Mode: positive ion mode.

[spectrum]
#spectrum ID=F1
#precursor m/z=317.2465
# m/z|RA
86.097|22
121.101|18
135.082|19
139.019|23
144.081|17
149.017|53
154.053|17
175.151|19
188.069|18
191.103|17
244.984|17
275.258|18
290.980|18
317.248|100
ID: By mass alone: 86.097 C5H12N+. No formula scored well. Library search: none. It comes off at 0.4 min.

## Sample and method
Organism: Homo sapiens
Instrument: maXis 4G
Preparation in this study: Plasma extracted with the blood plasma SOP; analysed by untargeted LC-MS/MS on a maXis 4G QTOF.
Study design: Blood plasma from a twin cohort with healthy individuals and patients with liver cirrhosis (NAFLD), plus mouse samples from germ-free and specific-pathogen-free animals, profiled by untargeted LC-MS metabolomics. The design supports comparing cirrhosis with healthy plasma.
Material: blood plasma
Clinical group: healthy
Project: Nobel twin study blood plasma
Keywords: blood, serum, twins, NAFLD, Cirrhosis
MassIVE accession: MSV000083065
